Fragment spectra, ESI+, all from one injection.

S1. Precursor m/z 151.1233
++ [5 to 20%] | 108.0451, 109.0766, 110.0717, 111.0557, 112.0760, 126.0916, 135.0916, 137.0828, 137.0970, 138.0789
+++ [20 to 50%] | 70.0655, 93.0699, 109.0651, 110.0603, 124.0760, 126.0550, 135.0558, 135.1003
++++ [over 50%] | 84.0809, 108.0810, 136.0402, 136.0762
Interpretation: Best ion formula, uncertain: C9H15N2+. This scan alone may not settle the call. Some main peaks are unassigned, so the spectrum may be mixed. RT = 0.7 min

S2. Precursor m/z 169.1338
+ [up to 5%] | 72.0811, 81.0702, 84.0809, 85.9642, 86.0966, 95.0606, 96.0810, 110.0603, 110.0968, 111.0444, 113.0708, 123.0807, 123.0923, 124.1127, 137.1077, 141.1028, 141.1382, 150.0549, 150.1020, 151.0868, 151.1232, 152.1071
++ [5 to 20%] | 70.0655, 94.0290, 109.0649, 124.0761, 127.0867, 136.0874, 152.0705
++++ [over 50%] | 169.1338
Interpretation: Composition C9H17N2O+; not identified further. May be an in-source fragment. RT = 0.7 min.
Annotated peaks: 169.1338 C9H17N2O+ (precursor); 152.1071 C9H14NO+; 151.1232 C9H15N2+; 141.1382 C8H17N2+; 141.1028 C7H13N2O+; 137.1077 C8H13N2+; 127.0867 C6H11N2O+; 124.1127 C8H14N+; 124.0761 C7H10NO+; 123.0923 C7H11N2+; 123.0807 C8H11O+; 113.0708 C5H9N2O+; 110.0968 C7H12N+; 110.0603 C6H8NO+; 109.0649 C7H9O+; 96.0810 C6H10N+; 95.0606 C5H7N2+; 86.0966 C5H12N+; 84.0809 C5H10N+; 81.0702 C6H9+; 72.0811 C4H10N+; 70.0655 C4H8N+

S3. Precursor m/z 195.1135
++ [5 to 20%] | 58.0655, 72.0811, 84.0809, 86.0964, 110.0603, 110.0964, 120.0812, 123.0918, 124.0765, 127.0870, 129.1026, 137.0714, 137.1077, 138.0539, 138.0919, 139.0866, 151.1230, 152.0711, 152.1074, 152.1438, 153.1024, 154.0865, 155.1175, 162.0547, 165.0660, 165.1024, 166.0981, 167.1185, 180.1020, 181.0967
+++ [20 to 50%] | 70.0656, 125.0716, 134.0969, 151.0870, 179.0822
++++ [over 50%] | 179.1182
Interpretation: Best ion formula, uncertain: C10H15N2O2+. RT = 0.8 min.
Annotated peaks: 181.0967 C9H13N2O2+; 179.0822 C9H11N2O2+; 167.1185 C9H15N2O+; 165.1024 C9H13N2O+; 165.0660 C8H9N2O2+; 154.0865 C8H12NO2+; 153.1024 C8H13N2O+; 152.1074 C9H14NO+; 152.0711 C8H10NO2+; 151.1230 C9H15N2+; 151.0870 C8H11N2O+; 139.0866 C7H11N2O+; 138.0919 C8H12NO+; 137.1077 C8H13N2+; 137.0714 C7H9N2O+; 134.0969 C9H12N+; 129.1026 C6H13N2O+; 127.0870 C6H11N2O+; 125.0716 C6H9N2O+; 124.0765 C7H10NO+; 123.0918 C7H11N2+; 120.0812 C8H10N+; 110.0964 C7H12N+; 110.0603 C6H8NO+; 86.0964 C5H12N+; 84.0809 C5H10N+; 72.0811 C4H10N+; 70.0656 C4H8N+; 58.0655 C3H8N+

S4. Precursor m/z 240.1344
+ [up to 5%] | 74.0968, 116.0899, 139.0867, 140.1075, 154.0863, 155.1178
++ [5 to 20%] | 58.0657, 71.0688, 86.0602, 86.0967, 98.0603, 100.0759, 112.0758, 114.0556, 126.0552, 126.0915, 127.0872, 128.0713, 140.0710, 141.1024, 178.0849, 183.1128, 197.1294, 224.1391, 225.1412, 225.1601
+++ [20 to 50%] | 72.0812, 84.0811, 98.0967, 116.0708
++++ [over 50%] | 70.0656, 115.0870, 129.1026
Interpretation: Best ion formula, uncertain: C11H18N3O3+. This ion alone may not settle the call. RT = 0.8 min.
Annotated peaks: 197.1294 C10H17N2O2+; 183.1128 C9H15N2O2+; 155.1178 C8H15N2O+; 154.0863 C8H12NO2+; 141.1024 C7H13N2O+; 140.1075 C8H14NO+; 140.0710 C7H10NO2+; 139.0867 C7H11N2O+; 129.1026 C6H13N2O+; 128.0713 C6H10NO2+; 127.0872 C6H11N2O+; 126.0915 C7H12NO+; 126.0552 C6H8NO2+; 116.0708 C5H10NO2+; 115.0870 C5H11N2O+; 114.0556 C5H8NO2+; 112.0758 C6H10NO+; 100.0759 C5H10NO+; 98.0967 C6H12N+; 98.0603 C5H8NO+; 86.0967 C5H12N+; 86.0602 C4H8NO+; 84.0811 C5H10N+; 74.0968 C4H12N+; 72.0812 C4H10N+; 70.0656 C4H8N+; 58.0657 C3H8N+

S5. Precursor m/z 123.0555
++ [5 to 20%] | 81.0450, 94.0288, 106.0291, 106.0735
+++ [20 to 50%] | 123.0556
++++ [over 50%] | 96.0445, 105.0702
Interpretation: C6H7N2O+; most likely C6H6N2O as [M+H]+. No structure assigned. RT = 0.7 min

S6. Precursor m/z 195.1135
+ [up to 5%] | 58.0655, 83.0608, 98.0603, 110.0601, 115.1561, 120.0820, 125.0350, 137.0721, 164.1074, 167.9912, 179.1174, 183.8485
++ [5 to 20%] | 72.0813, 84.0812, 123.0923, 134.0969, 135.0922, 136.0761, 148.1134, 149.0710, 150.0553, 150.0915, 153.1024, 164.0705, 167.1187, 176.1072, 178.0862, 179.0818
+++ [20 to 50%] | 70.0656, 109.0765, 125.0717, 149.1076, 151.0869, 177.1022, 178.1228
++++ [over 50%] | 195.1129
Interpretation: Best ion formula, uncertain: C10H15N2O2+. RT = 0.8 min.
Annotated peaks: 195.1129 C10H15N2O2+ (precursor); 179.0818 C9H11N2O2+; 178.0862 C10H12NO2+; 177.1022 C10H13N2O+; 167.1187 C9H15N2O+; 164.0705 C9H10NO2+; 153.1024 C8H13N2O+; 151.0869 C8H11N2O+; 150.0915 C9H12NO+; 150.0553 C8H8NO2+; 149.1076 C9H13N2+; 149.0710 C8H9N2O+; 137.0721 C7H9N2O+; 136.0761 C8H10NO+; 135.0922 C8H11N2+; 134.0969 C9H12N+; 125.0717 C6H9N2O+; 125.0350 C5H5N2O2+; 123.0923 C7H11N2+; 120.0820 C8H10N+; 110.0601 C6H8NO+; 109.0765 C6H9N2+; 98.0603 C5H8NO+; 84.0812 C5H10N+; 83.0608 C4H7N2+; 72.0813 C4H10N+; 70.0656 C4H8N+; 58.0655 C3H8N+

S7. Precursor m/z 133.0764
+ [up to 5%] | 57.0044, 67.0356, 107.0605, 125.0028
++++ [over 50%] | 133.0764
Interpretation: Composition C8H9N2+; not identified further. This scan alone may not settle the call. RT = 0.7 min

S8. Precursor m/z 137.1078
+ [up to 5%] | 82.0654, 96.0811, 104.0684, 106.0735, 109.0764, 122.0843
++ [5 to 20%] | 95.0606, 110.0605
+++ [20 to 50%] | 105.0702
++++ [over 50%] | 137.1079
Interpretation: C8H13N2+; most likely C8H12N2 as [M+H]+. No structure assigned. RT = 0.8 min

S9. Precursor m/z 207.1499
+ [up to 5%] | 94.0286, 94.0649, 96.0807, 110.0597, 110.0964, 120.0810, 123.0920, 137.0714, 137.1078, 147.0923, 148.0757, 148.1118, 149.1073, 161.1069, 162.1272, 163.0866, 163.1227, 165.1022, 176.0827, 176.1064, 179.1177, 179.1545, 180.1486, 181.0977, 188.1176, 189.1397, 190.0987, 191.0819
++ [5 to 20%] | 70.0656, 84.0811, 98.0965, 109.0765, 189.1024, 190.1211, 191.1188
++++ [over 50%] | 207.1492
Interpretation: Best ion formula, uncertain: C12H19N2O+. RT = 0.8 min.
Annotated peaks: 207.1492 C12H19N2O+ (precursor); 191.1188 C11H15N2O+; 189.1397 C12H17N2+; 179.1545 C11H19N2+; 179.1177 C10H15N2O+; 176.1064 C11H14NO+; 165.1022 C9H13N2O+; 163.1227 C10H15N2+; 163.0866 C9H11N2O+; 162.1272 C11H16N+; 161.1069 C10H13N2+; 149.1073 C9H13N2+; 148.1118 C10H14N+; 148.0757 C9H10NO+; 147.0923 C9H11N2+; 137.1078 C8H13N2+; 137.0714 C7H9N2O+; 123.0920 C7H11N2+; 120.0810 C8H10N+; 110.0964 C7H12N+; 110.0597 C6H8NO+; 109.0765 C6H9N2+; 98.0965 C6H12N+; 96.0807 C6H10N+; 94.0649 C6H8N+; 94.0286 C5H4NO+; 84.0811 C5H10N+; 70.0656 C4H8N+

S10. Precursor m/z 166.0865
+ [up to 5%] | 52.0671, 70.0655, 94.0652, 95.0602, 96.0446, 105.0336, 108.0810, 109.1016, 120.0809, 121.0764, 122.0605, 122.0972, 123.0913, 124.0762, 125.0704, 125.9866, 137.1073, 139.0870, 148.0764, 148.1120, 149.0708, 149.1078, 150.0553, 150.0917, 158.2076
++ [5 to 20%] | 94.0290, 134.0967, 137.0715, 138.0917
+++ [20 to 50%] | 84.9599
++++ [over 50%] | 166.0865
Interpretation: Composition C9H12NO2+; not identified further. RT = 0.8 min

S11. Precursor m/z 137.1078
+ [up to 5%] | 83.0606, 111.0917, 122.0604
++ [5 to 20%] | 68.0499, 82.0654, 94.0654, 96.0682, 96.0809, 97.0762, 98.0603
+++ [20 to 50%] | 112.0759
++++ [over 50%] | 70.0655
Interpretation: Best ion formula, uncertain: C8H13N2+. RT = 0.8 min.
Annotated peaks: 111.0917 C6H11N2+; 97.0762 C5H9N2+; 96.0809 C6H10N+; 94.0654 C6H8N+; 83.0606 C4H7N2+; 82.0654 C5H8N+; 70.0655 C4H8N+; 68.0499 C4H6N+

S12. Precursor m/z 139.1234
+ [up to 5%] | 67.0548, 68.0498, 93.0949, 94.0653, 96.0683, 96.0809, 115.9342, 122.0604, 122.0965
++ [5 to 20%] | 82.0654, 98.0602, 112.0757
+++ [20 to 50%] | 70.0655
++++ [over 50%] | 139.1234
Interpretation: Best ion formula, uncertain: C8H15N2+. RT = 0.8 min.
Annotated peaks: 139.1234 C8H15N2+ (precursor); 122.0965 C8H12N+; 96.0809 C6H10N+; 94.0653 C6H8N+; 82.0654 C5H8N+; 70.0655 C4H8N+; 68.0498 C4H6N+; 67.0548 C5H7+

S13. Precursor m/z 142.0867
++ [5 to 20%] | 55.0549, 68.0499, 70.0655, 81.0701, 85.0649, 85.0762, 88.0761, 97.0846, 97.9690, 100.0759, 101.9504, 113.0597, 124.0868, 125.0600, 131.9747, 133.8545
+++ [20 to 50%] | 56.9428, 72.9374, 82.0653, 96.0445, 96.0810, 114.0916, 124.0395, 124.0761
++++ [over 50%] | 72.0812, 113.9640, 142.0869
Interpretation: C7H12NO2+; most likely C7H11NO2 as [M+H]+. No structure assigned. RT = 0.8 min.
Annotated peaks: 142.0869 C7H12NO2+ (precursor); 125.0600 C7H9O2+; 124.0761 C7H10NO+; 114.0916 C6H12NO+; 113.0597 C6H9O2+; 100.0759 C5H10NO+; 96.0810 C6H10N+; 96.0445 C5H6NO+; 88.0761 C4H10NO+; 85.0649 C5H9O+; 82.0653 C5H8N+; 81.0701 C6H9+; 72.0812 C4H10N+; 70.0655 C4H8N+; 68.0499 C4H6N+; 55.0549 C4H7+

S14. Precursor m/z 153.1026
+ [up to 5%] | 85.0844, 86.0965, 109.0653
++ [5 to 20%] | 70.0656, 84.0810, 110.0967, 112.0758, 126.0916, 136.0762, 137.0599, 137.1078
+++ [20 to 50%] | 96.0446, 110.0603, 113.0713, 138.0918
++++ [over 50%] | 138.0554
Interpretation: Composition C8H13N2O+; not identified further. RT = 0.8 min.
Annotated peaks: 136.0762 C8H10NO+; 126.0916 C7H12NO+; 113.0713 C5H9N2O+; 112.0758 C6H10NO+; 110.0967 C7H12N+; 110.0603 C6H8NO+; 109.0653 C7H9O+; 96.0446 C5H6NO+; 86.0965 C5H12N+; 84.0810 C5H10N+; 70.0656 C4H8N+

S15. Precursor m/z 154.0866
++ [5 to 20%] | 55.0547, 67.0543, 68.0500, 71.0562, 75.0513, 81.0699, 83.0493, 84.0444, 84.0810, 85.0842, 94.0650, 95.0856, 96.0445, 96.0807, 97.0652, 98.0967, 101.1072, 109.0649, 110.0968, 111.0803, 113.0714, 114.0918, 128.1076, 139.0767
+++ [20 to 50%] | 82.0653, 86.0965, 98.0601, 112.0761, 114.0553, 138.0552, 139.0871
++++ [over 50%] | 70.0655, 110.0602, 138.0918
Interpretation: Best ion formula, uncertain: C8H12NO2+. RT = 0.7 min.
Annotated peaks: 138.0552 C7H8NO2+; 114.0553 C5H8NO2+; 112.0761 C6H10NO+; 111.0803 C7H11O+; 110.0968 C7H12N+; 110.0602 C6H8NO+; 109.0649 C7H9O+; 98.0967 C6H12N+; 98.0601 C5H8NO+; 97.0652 C6H9O+; 96.0807 C6H10N+; 96.0445 C5H6NO+; 95.0856 C7H11+; 94.0650 C6H8N+; 84.0810 C5H10N+; 84.0444 C4H6NO+; 83.0493 C5H7O+; 82.0653 C5H8N+; 81.0699 C6H9+; 70.0655 C4H8N+; 68.0500 C4H6N+; 67.0543 C5H7+; 55.0547 C4H7+

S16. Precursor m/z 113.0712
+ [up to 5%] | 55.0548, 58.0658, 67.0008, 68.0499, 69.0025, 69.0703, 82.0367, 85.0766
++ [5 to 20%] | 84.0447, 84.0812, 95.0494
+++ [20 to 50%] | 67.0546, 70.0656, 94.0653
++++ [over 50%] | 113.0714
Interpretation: Composition C5H9N2O+; not identified further. RT = 0.8 min

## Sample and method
Organism or sample type: Homo sapiens
Instrument: Q Exactive
Study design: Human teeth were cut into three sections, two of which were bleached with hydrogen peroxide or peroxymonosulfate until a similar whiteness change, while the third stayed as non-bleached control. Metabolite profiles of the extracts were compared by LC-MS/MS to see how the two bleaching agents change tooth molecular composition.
Sample metadata: treatment: hydrogen peroxide bleaching; material: tooth crown (enamel and dentin); method: C18 LC-MS/MS positive mode DDA, Q Exactive
Project: phase 3 300 human teeth samples
MassIVE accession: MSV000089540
